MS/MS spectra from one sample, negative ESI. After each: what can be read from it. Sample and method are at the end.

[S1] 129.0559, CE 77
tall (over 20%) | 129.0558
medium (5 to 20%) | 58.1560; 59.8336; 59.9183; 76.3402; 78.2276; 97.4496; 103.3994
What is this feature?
Ion formula C6H9O3-; adduct and structure open. A better scan would help confirm this. tR 1.6 min.

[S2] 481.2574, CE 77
tall (over 20%) | 253.2175 [C16H29O2-]
medium (5 to 20%) | 78.9592 [O3P-]; 152.9962 [C3H6O5P-]; 284.2666
Best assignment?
Likely the lipid LPG 16:1 (C22H43O9P, [M-H]-). tR 1.6 min.

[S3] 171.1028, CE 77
tall (over 20%) | 59.0140 [C2H3O2-]; 79.9573; 111.0817 [C7H11O- (C2H4O2 lost)]; 127.1131 [C8H15O- (CO2 lost)]; 153.0929 [C9H13O2- (H2O lost)]; 171.1030 [precursor]
medium (5 to 20%) | 57.0348 [C3H5O-]; 65.0147; 71.0504 [C4H7O-]; 83.0504 [C5H7O- (C4H8O2 lost)]; 99.0817 [C6H11O- (C3H4O2 lost)]; 105.0461; 107.0509 [C7H7O- (C2H8O2 lost)]; 127.0767 [C7H11O2- (C2H4O lost)]; 144.0580
short (up to 5%) | 81.9534
Identity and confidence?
Ion formula C9H15O3-; adduct and structure open. tR 1.6 min.

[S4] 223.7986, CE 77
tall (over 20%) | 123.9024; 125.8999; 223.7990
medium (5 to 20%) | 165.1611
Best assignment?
Likely inorganic or metal-containing ion. A better scan would help confirm this. tR 1.6 min.

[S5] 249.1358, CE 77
tall (over 20%) | 67.0302 [C3H3N2-]; 169.0984 [C8H13N2O2- (C4H4N2 lost)]; 249.1355 [precursor]
medium (5 to 20%) | 93.0460 [C5H5N2-]; 111.0202 [C4H3N2O2-]; 112.0281; 168.0910; 181.0977 [C9H13N2O2- (C3H4N2 lost)]
short (up to 5%) | 206.1304 [C11H16N3O- (HNCO lost)]
What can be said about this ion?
Tentatively Cyclo(histidyl-leucyl), CC(C)CC1NC(=O)C(Cc2cnc[nH]2)NC1=O or a related isomer (C12H18N4O2, [M-H]-). tR 1.6 min.
Structure candidates for C12H18N4O2 [M-H]-, most likely first: Cyclo(histidyl-leucyl), CC(C)CC1NC(=O)C(Cc2cnc[nH]2)NC1=O (0.67); none of these (0.33)

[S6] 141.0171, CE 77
tall (over 20%) | 59.0139 [C2H3O2- (C2H3NaO2 lost)]
Annotation?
Best ion formula, uncertain: C4H6NaO4-. This ion alone may not settle the call. tR 1.6 min.

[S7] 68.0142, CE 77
tall (over 20%) | 50.0037 [C3N- (H2O lost)]; 68.0143 [precursor]
medium (5 to 20%) | 40.0312; 53.9465; 55.2557
Which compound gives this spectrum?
Likely formula C3H3NO ([M-H]-, ion C3H2NO-). tR 1.6 min.
Structure candidates for C3H3NO [M-H]-, most likely first: 2-aminocycloprop-2-en-1-one, Nc1cc1=O (0.14); Propiolamide, C#CC(N)=O (0.06); 2-hydroxyprop-2-enenitrile, C=C(O)C#N (0.04); none of these (0.76)

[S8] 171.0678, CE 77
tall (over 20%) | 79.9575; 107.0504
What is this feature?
Ion formula C9H7N4-; adduct and structure open. A better scan would help confirm this. The spectrum may be mixed. tR 1.7 min.

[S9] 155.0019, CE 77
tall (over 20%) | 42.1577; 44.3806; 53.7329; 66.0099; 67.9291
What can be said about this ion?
Best ion formula, uncertain: C3H7O5S-. A better scan would help confirm this. Some main peaks are unassigned, so the spectrum may be mixed. tR 1.7 min.

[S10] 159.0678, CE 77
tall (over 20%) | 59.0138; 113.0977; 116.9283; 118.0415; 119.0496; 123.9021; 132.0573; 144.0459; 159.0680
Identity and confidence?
Best ion formula, uncertain: C8H7N4-. tR 1.7 min.

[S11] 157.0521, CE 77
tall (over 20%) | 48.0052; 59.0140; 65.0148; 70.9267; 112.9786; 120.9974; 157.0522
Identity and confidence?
Ion formula C8H5N4-; adduct and structure open. A better scan would help confirm this. The spectrum may be mixed. tR 1.7 min.

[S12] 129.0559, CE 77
tall (over 20%) | 129.0560 [precursor]
medium (5 to 20%) | 73.0297 [C3H5O2- (C3H4O lost)]
short (up to 5%) | 66.0495
Best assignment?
Ion formula C6H9O3-; adduct and structure open. A better scan would help confirm this. tR 1.7 min.
Structure candidates for C6H10O3 [M-H]-, most likely first: Propionic anhydride, CCC(=O)OC(=O)CC (0.15); 3-oxopropyl propanoate, CCC(=O)OCCC=O (0.03); none of these (0.82)

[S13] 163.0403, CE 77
tall (over 20%) | 91.0554 [C7H7- (C2O3 lost)]
medium (5 to 20%) | 41.0146; 42.0247; 82.0416; 82.9605; 121.0521; 133.8487; 147.0059
What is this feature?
[M-H]- of C9H8O3; best candidate, uncertain: Phenylpyruvic acid, O=C(O)C(=O)Cc1ccccc1. Class: Benzene and substituted derivatives. tR 1.7 min.
Structure candidates for C9H8O3 [M-H]-, most likely first: Phenylpyruvic acid, O=C(O)C(=O)Cc1ccccc1 (0.57); 3-hydroxy-7-methyl-3H-2-benzofuran-1-one, Cc1cccc2c1C(=O)OC2O (0.03); none of these (0.40)

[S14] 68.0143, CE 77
tall (over 20%) | 50.0036 [C3N- (H2O lost)]; 68.0143 [precursor]
medium (5 to 20%) | 56.1898
Best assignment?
Likely formula C3H3NO ([M-H]-, ion C3H2NO-). A better scan would help confirm this. tR 1.7 min.
Structure candidates for C3H3NO [M-H]-, most likely first: 2-aminocycloprop-2-en-1-one, Nc1cc1=O (0.13); Propiolamide, C#CC(N)=O (0.07); 2-hydroxyprop-2-enenitrile, C=C(O)C#N (0.04); none of these (0.76)

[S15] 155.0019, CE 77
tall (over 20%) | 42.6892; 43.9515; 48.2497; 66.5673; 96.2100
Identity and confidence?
Best ion formula, uncertain: C3H7O5S-. A better scan would help confirm this. Some main peaks are unassigned, so the spectrum may be mixed. tR 1.7 min.

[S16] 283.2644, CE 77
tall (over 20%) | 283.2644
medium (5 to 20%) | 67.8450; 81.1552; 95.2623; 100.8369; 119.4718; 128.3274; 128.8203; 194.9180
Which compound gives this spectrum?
Best ion formula, uncertain: C18H35O2-. A better scan would help confirm this. tR 1.8 min.

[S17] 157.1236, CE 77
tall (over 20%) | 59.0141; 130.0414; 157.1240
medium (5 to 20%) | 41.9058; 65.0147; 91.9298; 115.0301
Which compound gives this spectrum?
Likely formula C9H18O2 ([M-H]-, ion C9H17O2-). The spectrum may be mixed. tR 1.8 min.

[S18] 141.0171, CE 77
tall (over 20%) | 59.0139 [C2H3O2- (C2H3NaO2 lost)]
Which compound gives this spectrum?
Best ion formula, uncertain: C4H6NaO4-. This ion alone may not settle the call. tR 1.8 min.

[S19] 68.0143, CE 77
tall (over 20%) | 50.0037 [C3N- (H2O lost)]; 68.0143 [precursor]
medium (5 to 20%) | 55.4208
What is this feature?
Likely formula C3H3NO ([M-H]-, ion C3H2NO-). A better scan would help confirm this. tR 1.8 min.
Structure candidates for C3H3NO [M-H]-, most likely first: 2-aminocycloprop-2-en-1-one, Nc1cc1=O (0.13); Propiolamide, C#CC(N)=O (0.07); 2-hydroxyprop-2-enenitrile, C=C(O)C#N (0.04); none of these (0.76)

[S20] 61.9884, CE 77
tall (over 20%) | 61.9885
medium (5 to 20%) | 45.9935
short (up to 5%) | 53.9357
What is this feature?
Ion formula NO3-; adduct and structure open. May be an in-source fragment. tR 1.8 min.

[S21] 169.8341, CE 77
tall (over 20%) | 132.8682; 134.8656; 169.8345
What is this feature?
Likely inorganic or metal-containing ion. A better scan would help confirm this. tR 1.8 min.

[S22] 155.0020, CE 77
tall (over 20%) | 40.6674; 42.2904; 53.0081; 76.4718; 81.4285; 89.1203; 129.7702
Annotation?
Best ion formula, uncertain: C3H7O5S-. A better scan would help confirm this. Some main peaks are unassigned, so the spectrum may be mixed. tR 1.8 min.

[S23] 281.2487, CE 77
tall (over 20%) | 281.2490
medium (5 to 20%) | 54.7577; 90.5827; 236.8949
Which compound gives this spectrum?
Best ion formula, uncertain: C18H33O2-. A better scan would help confirm this. tR 1.8 min.

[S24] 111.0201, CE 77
tall (over 20%) | 41.9986 [CNO- (C3H3NO lost)]; 111.0202 [precursor]
Annotation?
Ion formula C4H3N2O2-; adduct and structure open. A better scan would help confirm this. tR 1.8 min.

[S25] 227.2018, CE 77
tall (over 20%) | 59.0140 [C2H3O2-]; 139.1136 [C9H15O- (C5H12O lost)]; 167.0027; 227.2019 [precursor]
medium (5 to 20%) | 96.9605; 222.7679
What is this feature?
Likely formula C14H28O2 ([M-H]-, ion C14H27O2-). tR 1.8 min.
Structure candidates for C14H28O2 [M-H]-, most likely first: Dodecyl acetate, CCCCCCCCCCCCOC(C)=O (0.11); none of these (0.89)

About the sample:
Species: Escherichia coli
Acquired on: Thermo Orbitrap Exploris 240
Preparation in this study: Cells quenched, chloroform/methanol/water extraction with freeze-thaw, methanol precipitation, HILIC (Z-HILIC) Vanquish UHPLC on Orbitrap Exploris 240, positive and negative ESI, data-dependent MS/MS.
Treatment: untreated growth control
Material: bacterial cell pellet
Time: 0 h
Strain: clinical isolate
Data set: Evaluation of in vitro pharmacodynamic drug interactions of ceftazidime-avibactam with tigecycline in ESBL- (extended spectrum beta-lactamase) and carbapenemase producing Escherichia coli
